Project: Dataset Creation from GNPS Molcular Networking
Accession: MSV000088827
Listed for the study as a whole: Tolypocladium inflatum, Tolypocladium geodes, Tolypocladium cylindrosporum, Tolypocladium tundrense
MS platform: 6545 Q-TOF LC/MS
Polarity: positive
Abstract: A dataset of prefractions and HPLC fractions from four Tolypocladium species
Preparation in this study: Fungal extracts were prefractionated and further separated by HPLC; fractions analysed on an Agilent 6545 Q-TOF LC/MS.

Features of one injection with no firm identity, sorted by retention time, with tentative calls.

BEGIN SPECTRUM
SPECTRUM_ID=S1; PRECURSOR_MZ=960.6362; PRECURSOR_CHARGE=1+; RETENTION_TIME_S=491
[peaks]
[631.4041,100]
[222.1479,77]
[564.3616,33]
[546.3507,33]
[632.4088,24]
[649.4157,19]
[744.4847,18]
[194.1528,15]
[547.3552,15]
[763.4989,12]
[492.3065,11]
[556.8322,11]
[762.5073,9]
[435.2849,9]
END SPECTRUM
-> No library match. Formula: undetermined.

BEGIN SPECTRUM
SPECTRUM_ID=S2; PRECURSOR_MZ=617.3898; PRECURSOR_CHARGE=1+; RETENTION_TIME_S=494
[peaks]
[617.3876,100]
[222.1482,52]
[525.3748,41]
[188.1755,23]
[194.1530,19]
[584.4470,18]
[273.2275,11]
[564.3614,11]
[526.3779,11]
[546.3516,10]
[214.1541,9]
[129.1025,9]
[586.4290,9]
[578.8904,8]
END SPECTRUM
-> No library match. Formula: undetermined. By mass alone: 129.1025 C6H13N2O+.

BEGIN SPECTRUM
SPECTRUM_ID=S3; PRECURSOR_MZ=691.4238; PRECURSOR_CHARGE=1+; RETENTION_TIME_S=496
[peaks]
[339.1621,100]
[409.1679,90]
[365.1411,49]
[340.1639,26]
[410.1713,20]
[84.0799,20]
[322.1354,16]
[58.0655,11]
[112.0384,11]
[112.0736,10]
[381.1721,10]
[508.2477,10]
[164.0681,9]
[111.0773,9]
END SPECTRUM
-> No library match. Formula: undetermined. By mass alone: 112.0384 C5H6NO2+, 84.0799 C5H10N+, 58.0655 C3H8N+. Commonly read as 84.0799 (lysine or pipecolate immonium), though other structures fit.

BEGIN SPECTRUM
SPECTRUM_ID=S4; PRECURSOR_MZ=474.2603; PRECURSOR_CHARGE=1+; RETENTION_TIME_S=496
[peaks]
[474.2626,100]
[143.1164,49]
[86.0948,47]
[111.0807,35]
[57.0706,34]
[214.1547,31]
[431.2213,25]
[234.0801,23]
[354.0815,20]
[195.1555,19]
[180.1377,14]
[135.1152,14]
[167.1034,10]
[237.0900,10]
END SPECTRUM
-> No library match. Formula: undetermined. By mass alone: 111.0807 C7H11O+, 57.0706 C4H9+.

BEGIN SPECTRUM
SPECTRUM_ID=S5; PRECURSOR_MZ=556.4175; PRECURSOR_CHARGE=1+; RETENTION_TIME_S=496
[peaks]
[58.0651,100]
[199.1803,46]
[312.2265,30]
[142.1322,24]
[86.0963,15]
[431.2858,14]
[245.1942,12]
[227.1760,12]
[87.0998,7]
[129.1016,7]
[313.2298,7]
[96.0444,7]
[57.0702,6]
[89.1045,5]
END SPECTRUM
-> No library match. Formula: undetermined. By mass alone: 86.0963 C5H12N+, 58.0651 C3H8N+, 57.0702 C4H9+. Commonly read as 86.0963 (leucine or isoleucine immonium), though other structures fit.

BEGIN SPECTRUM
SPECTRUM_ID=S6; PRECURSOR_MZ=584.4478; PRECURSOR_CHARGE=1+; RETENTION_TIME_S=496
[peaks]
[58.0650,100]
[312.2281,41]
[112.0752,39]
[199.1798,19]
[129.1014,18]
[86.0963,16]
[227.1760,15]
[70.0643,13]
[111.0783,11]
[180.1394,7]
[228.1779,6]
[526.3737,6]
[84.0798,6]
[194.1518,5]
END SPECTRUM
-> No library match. Formula: undetermined. By mass alone: 86.0963 C5H12N+, 84.0798 C5H10N+, 70.0643 C4H8N+, 58.0650 C3H8N+. Commonly read as 86.0963 (leucine or isoleucine immonium), though other structures fit.

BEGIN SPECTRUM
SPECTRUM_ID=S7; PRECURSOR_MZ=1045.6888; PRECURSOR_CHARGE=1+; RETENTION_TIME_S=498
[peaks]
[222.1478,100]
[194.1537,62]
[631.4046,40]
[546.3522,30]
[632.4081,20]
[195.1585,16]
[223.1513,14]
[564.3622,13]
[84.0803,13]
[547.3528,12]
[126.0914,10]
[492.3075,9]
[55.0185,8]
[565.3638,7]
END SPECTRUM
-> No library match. Formula: undetermined. By mass alone: 126.0914 C7H12NO+, 84.0803 C5H10N+, 55.0185 C3H3O+.

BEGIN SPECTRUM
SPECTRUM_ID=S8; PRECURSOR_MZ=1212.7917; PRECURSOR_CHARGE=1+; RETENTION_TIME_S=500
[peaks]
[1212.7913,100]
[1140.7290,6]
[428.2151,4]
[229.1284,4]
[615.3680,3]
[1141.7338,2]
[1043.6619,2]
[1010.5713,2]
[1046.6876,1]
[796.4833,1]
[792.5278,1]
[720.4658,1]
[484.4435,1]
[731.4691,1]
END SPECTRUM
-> Tentative composition C60H107N11NaO13+. Another ion of the same compound would help confirm this.
Assigned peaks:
  229.1284 C9H17N4O3+
  1010.5713 C50H81N7NaO13+
  1212.7913 C60H107N11NaO13+ precursor

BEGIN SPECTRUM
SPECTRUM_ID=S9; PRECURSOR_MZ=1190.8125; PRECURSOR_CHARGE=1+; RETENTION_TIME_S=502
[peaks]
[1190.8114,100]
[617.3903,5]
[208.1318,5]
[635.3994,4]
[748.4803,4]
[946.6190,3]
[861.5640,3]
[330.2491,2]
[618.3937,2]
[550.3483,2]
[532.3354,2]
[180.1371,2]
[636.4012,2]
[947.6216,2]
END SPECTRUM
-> Ion formula C60H108N11O13+; adduct and structure open.
Possible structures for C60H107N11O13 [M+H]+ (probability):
  CCC(=O)CC(O)CC(C)CC(NC(=O)C1CCCN1C(=O)C=CC(C)CC)C(=O)NC(C(=O)NC(C)(C)C(=O)NC(CC(C)C)C(=O)NC(CC(C)C)C(=O)NC(C)(C)C(=O)NC(C)(C)C(=O)NCCC(=O)NC(C)CNC)C(O)C(C)C (0.09)
  CCC(=O)CC(O)CC(C)CC(NC(=O)C1CC(C)CN1C(=O)C=CC(C)CC)C(=O)NC(C(=O)NC(C)(C)C(=O)NC(CC(C)C)C(=O)NC(CC(C)C)C(=O)NC(C)(C)C(=O)NC(C)(C)C(=O)NCCC(=O)NC(C)CN)C(O)C(C)C (0.05)
  not listed (0.86)
Assigned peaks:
  180.1371 C11H18NO+
  330.2491 C15H32N5O3+
  1190.8114 C60H108N11O13+ precursor

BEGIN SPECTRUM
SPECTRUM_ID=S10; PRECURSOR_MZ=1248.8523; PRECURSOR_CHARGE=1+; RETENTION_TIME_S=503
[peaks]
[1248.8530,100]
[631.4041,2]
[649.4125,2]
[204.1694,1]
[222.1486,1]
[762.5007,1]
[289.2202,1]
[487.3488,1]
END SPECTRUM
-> Tentative composition C63H114N11O14+.

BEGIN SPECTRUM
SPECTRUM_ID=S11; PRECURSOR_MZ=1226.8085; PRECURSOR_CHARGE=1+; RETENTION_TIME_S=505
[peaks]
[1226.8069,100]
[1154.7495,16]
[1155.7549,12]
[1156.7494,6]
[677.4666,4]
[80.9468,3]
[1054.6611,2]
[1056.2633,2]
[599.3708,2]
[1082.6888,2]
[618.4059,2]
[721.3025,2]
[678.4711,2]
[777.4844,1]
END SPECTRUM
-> [M+Na]+ of C61H109N11O13; a weak lead is Leucinostatin B, CCC(=O)CC(O)CC(C)CC(NC(=O)C1CC(C)CN1C(=O)C=CC(C)CC)C(=O)NC(C(=O)NC(C)(C)C(=O)NC(CC(C)C)C(=O)NC(CC(C)C)C(=O)NC(C)(C)C(=O)NC(C)(C)C(=O)NCCC(=O)NC(C)CNC)C(O)C(C)C or something close to it.
Possible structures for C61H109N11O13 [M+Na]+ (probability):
  Leucinostatin B, CCC(=O)CC(O)CC(C)CC(NC(=O)C1CC(C)CN1C(=O)C=CC(C)CC)C(=O)NC(C(=O)NC(C)(C)C(=O)NC(CC(C)C)C(=O)NC(CC(C)C)C(=O)NC(C)(C)C(=O)NC(C)(C)C(=O)NCCC(=O)NC(C)CNC)C(O)C(C)C (0.40)
  CC=CCC(C)C(O)C1C(=O)NC(CC)C(=O)N(C)CC(=O)N(C)C(CC(C)C)C(=O)NC(C(C)O)C(=O)N(C)C(CC(C)C)C(=O)NC(C)C(=O)NC(C)C(=O)N(C)C(CC(C)C)C(=O)N(C)C(CC(C)C)C(=O)N(C)C(C(C)C)C(=O)N1C (0.08)
  CC=CCC(C)C(O)C1C(=O)NC(C)C(=O)N(C)CC(=O)N(C)C(CC(C)CO)C(=O)NC(C(C)C)C(=O)N(C)C(CC(C)C)C(=O)NC(C)C(=O)NC(C)C(=O)N(C)C(CC(C)C)C(=O)N(C)C(CC(C)C)C(=O)N(C)C(C(C)C)C(=O)N1C (0.05)
  CC=CCC(C)C(O)C1C(=O)NC(CC)C(=O)N(C)CC(=O)N(C)C(CC(C)C)C(=O)NC(C(C)C)C(=O)N(C)C(CC(C)C)C(=O)NC(C)C(=O)NC(C)C(=O)N(C)C(CC(C)C)C(=O)N(C)C(CC(C)C)C(=O)N(C)C(C(C)O)C(=O)N1C (0.03)
  not listed (0.44)

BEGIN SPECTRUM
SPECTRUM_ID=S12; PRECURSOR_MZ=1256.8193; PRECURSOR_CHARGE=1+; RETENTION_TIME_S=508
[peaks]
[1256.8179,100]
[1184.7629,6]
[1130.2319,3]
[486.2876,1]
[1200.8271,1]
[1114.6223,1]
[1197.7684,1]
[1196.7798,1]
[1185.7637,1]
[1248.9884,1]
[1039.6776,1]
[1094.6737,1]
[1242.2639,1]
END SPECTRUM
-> Tentative composition C62H111N11NaO14+.

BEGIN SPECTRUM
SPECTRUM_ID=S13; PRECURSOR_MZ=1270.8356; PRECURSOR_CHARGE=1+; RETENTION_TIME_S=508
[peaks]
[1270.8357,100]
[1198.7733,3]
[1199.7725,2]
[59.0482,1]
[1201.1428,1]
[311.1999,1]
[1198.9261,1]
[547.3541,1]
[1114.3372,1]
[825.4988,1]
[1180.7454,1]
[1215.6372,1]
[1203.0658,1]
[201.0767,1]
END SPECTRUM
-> Tentative composition C63H113N11NaO14+. Another ion of the same compound would help confirm this.
Assigned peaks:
  59.0482 C3H7O+
  311.1999 C21H27O2+
  1180.7454 C61H103N7NaO14+ (loss of C2H10N4)
  1270.8357 C63H113N11NaO14+ precursor

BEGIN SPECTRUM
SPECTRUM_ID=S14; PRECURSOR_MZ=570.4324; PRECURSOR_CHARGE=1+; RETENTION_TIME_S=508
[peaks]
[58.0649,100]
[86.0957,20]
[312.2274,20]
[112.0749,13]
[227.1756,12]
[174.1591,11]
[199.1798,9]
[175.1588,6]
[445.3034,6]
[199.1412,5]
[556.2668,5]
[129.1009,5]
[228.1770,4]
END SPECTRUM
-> Tentative composition C28H56N7O5+.
Assigned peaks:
  58.0649 C3H8N+
  86.0957 C5H12N+
  112.0749 C6H10NO+
  174.1591 C8H20N3O+
  199.1798 C11H23N2O+
  227.1756 C12H23N2O2+
  312.2274 C16H30N3O3+

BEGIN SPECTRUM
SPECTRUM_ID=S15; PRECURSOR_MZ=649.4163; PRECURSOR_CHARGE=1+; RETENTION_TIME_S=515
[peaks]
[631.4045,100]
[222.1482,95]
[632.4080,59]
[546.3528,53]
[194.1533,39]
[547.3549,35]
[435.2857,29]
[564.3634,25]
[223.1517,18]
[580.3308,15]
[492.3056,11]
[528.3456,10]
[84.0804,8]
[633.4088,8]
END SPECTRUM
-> Tentative composition C34H57N4O8+.
Assigned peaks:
  84.0804 C5H10N+
  194.1533 C12H20NO+
  222.1482 C13H20NO2+
  435.2857 C24H39N2O5+
  492.3056 C26H42N3O6+
  546.3528 C30H48N3O6+
  564.3634 C30H50N3O7+ (loss of C4H7NO)
  631.4045 C34H55N4O7+ (loss of H2O)
